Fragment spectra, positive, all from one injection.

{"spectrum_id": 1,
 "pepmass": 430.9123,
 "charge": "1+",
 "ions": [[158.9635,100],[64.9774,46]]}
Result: Probably not a sample metabolite as such: salt cluster ion, C6H6O12Na7+. Retention time: 23.8 min.

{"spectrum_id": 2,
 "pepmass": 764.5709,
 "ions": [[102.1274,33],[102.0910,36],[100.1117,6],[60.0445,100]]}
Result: Fragments with one fitting formula: 102.1274 C6H16N+, 102.0910 C5H12NO+, 100.1117 C6H14N+, 60.0445 C2H6NO+. Retention time: 24.2 min.

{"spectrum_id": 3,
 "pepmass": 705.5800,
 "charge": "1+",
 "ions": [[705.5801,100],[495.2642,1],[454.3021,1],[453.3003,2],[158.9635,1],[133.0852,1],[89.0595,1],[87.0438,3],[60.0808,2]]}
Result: Fragments with one fitting formula: 133.0852 C6H13O3+, 89.0595 C4H9O2+, 87.0438 C4H7O2+, 60.0808 C3H10N+. Retention time: 24.1 min.

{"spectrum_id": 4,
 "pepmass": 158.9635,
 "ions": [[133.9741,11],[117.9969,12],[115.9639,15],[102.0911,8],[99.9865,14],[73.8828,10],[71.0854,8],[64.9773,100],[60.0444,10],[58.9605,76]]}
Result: No confident match or formula. Retention time: 23.6 min.

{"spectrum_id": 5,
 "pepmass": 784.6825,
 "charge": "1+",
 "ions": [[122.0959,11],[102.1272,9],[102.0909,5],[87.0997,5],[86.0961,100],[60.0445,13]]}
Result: Fragments with one fitting formula: 122.0959 C8H12N+, 102.1272 C6H16N+, 86.0961 C5H12N+, 60.0445 C2H6NO+. Retention time: 23.6 min.

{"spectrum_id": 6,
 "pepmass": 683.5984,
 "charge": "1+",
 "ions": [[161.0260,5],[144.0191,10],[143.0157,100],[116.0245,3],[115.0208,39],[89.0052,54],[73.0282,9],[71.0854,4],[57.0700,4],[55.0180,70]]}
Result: Fragments with one fitting formula: 73.0282 C3H5O2+, 55.0180 C3H3O+. Formula candidates: C42H83O4S+ (78% of fragment height). Retention time: 23.6 min.

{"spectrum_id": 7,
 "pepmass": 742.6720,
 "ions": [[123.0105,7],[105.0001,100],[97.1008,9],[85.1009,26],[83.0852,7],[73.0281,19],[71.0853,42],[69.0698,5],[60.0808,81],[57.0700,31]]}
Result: Fragments with one fitting formula: 97.1008 C7H13+, 85.1009 C6H13+, 83.0852 C6H11+, 73.0281 C3H5O2+, 71.0853 C5H11+, 69.0698 C5H9+, 60.0808 C3H10N+, 57.0700 C4H9+. Formula candidates: C45H92NO4S+ (93% of fragment height). Retention time: 24.0 min.

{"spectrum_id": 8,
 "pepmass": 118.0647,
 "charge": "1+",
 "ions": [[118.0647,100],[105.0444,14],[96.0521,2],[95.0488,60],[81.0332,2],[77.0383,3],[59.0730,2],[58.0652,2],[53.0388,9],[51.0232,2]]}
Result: Tentative composition C8H8N+. Retention time: 23.5 min.

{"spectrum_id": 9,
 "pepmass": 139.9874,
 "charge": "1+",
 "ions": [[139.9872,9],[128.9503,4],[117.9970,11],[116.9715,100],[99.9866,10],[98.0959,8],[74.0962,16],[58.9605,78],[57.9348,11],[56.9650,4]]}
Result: Unassigned. Retention time: 23.8 min.

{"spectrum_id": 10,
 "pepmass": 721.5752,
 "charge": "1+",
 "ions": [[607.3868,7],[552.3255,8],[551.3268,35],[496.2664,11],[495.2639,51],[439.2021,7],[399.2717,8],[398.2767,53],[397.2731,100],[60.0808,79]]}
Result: Tentative composition C42H82NaO5S+. This ion alone may not settle the call. Some main peaks are unassigned, so the spectrum may be mixed. Retention time: 24.1 min.

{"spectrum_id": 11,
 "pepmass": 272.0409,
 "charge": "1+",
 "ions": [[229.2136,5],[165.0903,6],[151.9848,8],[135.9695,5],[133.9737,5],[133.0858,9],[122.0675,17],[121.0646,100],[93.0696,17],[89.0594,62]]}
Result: Fragments with one fitting formula: 121.0646 C8H9O+, 93.0696 C7H9+, 89.0594 C4H9O2+. Retention time: 24.2 min.

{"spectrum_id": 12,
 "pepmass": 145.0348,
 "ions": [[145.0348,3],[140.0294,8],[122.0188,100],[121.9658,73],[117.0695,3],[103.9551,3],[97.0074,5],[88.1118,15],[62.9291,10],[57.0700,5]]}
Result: Unassigned. Retention time: 24.0 min.

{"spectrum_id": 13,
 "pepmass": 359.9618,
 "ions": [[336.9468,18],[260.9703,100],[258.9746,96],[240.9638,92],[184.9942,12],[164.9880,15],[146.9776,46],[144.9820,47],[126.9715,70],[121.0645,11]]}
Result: Likely inorganic or metal-containing ion. Retention time: 23.9 min.

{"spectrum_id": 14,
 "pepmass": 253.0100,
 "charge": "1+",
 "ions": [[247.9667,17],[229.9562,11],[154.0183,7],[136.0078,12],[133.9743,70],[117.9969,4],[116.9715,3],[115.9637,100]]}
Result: Likely inorganic or metal-containing ion. Retention time: 24.1 min.

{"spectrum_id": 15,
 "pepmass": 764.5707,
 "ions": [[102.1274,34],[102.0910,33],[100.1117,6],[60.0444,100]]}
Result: Fragments with one fitting formula: 102.1274 C6H16N+, 102.0910 C5H12NO+, 100.1117 C6H14N+, 60.0444 C2H6NO+. Retention time: 23.8 min.

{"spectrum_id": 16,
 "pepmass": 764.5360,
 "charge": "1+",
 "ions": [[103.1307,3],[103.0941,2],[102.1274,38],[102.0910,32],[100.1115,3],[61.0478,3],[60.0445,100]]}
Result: Fragments with one fitting formula: 102.1274 C6H16N+, 102.0910 C5H12NO+, 60.0445 C2H6NO+. Retention time: 24.1 min.

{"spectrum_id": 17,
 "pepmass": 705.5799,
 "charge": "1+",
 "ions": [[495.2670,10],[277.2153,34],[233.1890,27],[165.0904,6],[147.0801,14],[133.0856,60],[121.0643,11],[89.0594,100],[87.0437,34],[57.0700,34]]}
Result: Fragments with one fitting formula: 133.0856 C6H13O3+, 121.0643 C8H9O+, 89.0594 C4H9O2+, 87.0437 C4H7O2+, 57.0700 C4H9+. Retention time: 23.6 min.

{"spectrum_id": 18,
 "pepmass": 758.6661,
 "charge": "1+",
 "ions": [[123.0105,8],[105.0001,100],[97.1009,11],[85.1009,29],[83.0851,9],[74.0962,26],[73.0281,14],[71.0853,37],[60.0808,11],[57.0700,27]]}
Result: Fragments with one fitting formula: 97.1009 C7H13+, 85.1009 C6H13+, 83.0851 C6H11+, 74.0962 C4H12N+, 73.0281 C3H5O2+, 71.0853 C5H11+, 60.0808 C3H10N+, 57.0700 C4H9+. Retention time: 23.7 min.

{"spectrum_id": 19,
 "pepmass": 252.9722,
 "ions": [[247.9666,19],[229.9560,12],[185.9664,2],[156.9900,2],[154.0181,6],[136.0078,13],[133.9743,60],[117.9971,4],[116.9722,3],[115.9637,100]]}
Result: Likely inorganic or metal-containing ion. Retention time: 23.5 min.

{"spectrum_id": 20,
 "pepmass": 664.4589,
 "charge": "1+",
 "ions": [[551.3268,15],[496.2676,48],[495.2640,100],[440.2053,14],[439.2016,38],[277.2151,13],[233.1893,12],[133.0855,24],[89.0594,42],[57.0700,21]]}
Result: Tentative composition C34H66NO11+. Retention time: 23.4 min.

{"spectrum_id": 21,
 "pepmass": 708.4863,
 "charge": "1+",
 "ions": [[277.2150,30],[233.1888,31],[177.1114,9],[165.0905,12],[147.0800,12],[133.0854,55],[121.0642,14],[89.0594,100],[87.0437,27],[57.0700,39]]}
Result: Likely Octoxynol-11, CC(C)(C)CC(C)(C)c1ccc(OCCOCCOCCOCCOCCOCCOCCOCCOCCOCCOCCO)cc1 (C36H66O12, [M+NH4]+). Retention time: 23.7 min.
Ranked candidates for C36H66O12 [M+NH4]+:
  Octoxynol-11, CC(C)(C)CC(C)(C)c1ccc(OCCOCCOCCOCCOCCOCCOCCOCCOCCOCCOCCO)cc1 0.75
  CCCCCCCCc1ccc(OCCOCCOCCOCCOCCOCCOCCOCCOCCOCCOCCO)cc1 0.03
  none of these 0.22
Annotated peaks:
  277.2150: C18H29O2+ (*CCOCCOc1ccc(C(C)(C)CC(C)(C)C)cc1)
  233.1888: C16H25O+ (*CCOc1ccc(C(C)(C)CC(C)(C)C)cc1)
  177.1114: C8H17O4+ (*CCOCCOCCOCCO)
  165.0905: C10H13O2+
  147.0800: C10H11O+
  133.0854: C6H13O3+ (*CCOCCOCCO)
  121.0642: C8H9O+
  89.0594: C4H9O2+ (*CCOCCO)
  87.0437: C4H7O2+
  57.0700: C4H9+ (*C(C)(C)C)

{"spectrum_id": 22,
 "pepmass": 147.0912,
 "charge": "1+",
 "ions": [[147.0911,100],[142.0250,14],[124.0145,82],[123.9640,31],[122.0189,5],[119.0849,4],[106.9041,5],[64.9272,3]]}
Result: Tentative composition C9H11N2+. This spectrum alone may not be enough to confirm it. Some main peaks are unassigned, so the spectrum may be mixed. Retention time: 24.0 min.

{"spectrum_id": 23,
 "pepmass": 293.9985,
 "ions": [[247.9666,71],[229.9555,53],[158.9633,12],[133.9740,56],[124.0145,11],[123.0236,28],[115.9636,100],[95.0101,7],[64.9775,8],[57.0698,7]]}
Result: Likely inorganic or metal-containing ion. Retention time: 23.6 min.

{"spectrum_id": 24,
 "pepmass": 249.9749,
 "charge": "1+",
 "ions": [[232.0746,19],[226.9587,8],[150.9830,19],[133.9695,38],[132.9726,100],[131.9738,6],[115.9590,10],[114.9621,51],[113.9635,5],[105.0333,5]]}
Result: Likely inorganic or metal-containing ion. Retention time: 23.4 min.

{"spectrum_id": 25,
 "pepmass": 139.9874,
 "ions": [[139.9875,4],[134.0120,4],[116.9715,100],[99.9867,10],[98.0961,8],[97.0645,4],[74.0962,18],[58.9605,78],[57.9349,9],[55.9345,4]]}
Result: No confident match or formula. Retention time: 24.1 min.

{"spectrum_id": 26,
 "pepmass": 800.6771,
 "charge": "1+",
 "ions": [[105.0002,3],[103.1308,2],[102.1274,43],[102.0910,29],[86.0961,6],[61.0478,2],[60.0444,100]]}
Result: Fragments with one fitting formula: 102.1274 C6H16N+, 102.0910 C5H12NO+, 86.0961 C5H12N+, 60.0444 C2H6NO+. Retention time: 23.4 min.

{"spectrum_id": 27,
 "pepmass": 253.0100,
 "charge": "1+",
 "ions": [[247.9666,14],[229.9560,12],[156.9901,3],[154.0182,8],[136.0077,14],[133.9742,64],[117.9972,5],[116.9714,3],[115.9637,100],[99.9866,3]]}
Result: Likely inorganic or metal-containing ion. Retention time: 23.6 min.

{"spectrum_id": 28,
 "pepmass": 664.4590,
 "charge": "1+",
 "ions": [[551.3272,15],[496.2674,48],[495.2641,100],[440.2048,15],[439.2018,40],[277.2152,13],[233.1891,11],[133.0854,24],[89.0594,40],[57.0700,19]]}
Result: Tentative composition C34H66NO11+. Retention time: 24.1 min.

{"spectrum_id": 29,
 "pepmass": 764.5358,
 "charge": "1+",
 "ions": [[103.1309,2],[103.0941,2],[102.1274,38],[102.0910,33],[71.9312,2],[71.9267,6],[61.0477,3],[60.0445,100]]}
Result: Fragments with one fitting formula: 102.1274 C6H16N+, 102.0910 C5H12NO+, 60.0445 C2H6NO+. Retention time: 23.6 min.

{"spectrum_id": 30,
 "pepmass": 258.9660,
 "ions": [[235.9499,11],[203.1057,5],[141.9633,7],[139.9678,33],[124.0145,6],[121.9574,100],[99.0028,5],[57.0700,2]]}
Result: Likely inorganic or metal-containing ion. Retention time: 23.7 min.

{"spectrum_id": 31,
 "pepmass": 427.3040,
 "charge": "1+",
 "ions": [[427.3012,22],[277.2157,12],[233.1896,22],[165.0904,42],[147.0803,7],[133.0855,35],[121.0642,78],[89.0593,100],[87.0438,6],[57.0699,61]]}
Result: Tentatively CC(C)(C)CC(C)(C)c1ccc(OCCOCCOCCOCCOCCO)cc1 or a related isomer (C24H42O6, [M+H]+). Retention time: 23.7 min.
Ranked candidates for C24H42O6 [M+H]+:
  CC(C)(C)CC(C)(C)c1ccc(OCCOCCOCCOCCOCCO)cc1 0.40
  none of these 0.60
Annotated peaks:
  427.3012: precursor
  277.2157: C18H29O2+ (loss of C6H14O4)
  233.1896: C16H25O+ (loss of C8H18O5)
  165.0904: C10H13O2+
  147.0803: C10H11O+
  121.0642: C8H9O+
  87.0438: C4H7O2+
  57.0699: C4H9+

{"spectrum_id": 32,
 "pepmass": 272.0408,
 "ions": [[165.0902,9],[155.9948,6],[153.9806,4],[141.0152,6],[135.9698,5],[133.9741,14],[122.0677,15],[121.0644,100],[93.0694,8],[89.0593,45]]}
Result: Fragments with one fitting formula: 121.0644 C8H9O+, 93.0694 C7H9+, 89.0593 C4H9O2+. Retention time: 23.6 min.

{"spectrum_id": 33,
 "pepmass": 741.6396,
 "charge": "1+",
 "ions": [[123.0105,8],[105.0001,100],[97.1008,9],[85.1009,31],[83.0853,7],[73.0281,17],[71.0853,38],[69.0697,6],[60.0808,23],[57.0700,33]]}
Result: Fragments with one fitting formula: 97.1008 C7H13+, 85.1009 C6H13+, 83.0853 C6H11+, 73.0281 C3H5O2+, 71.0853 C5H11+, 69.0697 C5H9+, 60.0808 C3H10N+, 57.0700 C4H9+. Retention time: 23.7 min.

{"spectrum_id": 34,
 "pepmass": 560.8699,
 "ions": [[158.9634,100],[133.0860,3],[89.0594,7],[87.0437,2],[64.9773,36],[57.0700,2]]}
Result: Likely inorganic or metal-containing ion. Retention time: 23.9 min.

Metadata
Organism or sample type: Staphylococcus aureus
Acquired on: Q Exactive Plus
This injection: strain: SA113; extract: trypsin digest in MeOH/H2O 1:1; material: purified lipoprotein Lpl1 tryptic digest
Data set: Staphylococcus aureus lipopeptides
Keywords: Staphylococcus aureus, lipopeptides, septic arthritis
